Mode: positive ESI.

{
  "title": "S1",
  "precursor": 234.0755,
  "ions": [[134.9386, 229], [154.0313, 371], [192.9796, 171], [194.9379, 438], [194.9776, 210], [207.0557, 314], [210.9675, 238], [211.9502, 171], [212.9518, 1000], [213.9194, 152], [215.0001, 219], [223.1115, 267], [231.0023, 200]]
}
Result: Best ion formula, uncertain: C10H13NNaO4+. Another ion of the same compound would help confirm this. Retention time: 28 s.

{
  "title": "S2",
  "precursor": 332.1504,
  "ions": [[105.0288, 42], [149.0578, 1000, "C9H9O2+ (C9H13NO3 lost)"], [150.0592, 125], [151.0651, 70], [188.9878, 53], [208.9736, 55], [225.0557, 55], [238.0279, 46], [297.0841, 59], [299.0058, 53], [302.7349, 50], [308.2455, 61], [311.1500, 61], [314.3011, 44], [330.1921, 55], [330.3020, 53], [330.3431, 116], [330.3801, 48]]
}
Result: [M+NH4]+ of C18H18O5; best candidate, uncertain: Diethylene glycol dibenzoate, O=C(OCCOCCOC(=O)c1ccccc1)c1ccccc1. A better scan would help confirm this. Estimated probability 0.66. Retention time: 243 s.
Chance of each structure for C18H18O5 [M+NH4]+: Diethylene glycol dibenzoate, O=C(OCCOCCOC(=O)c1ccccc1)c1ccccc1 0.66; not listed 0.34

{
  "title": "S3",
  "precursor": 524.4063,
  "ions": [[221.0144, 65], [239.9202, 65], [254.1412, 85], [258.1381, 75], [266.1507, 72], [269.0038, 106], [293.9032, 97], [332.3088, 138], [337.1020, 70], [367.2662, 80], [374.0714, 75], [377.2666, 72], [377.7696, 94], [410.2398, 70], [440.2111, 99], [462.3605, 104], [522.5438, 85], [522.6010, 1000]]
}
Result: Best ion formula, uncertain: C27H59NO6P+. Some main peaks are unassigned, so the spectrum may be mixed. Retention time: 342 s.

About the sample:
Organism or sample type: Homo sapiens
Acquired on: maXis
Run type: standard
Study: DrugMetabolism
Accession: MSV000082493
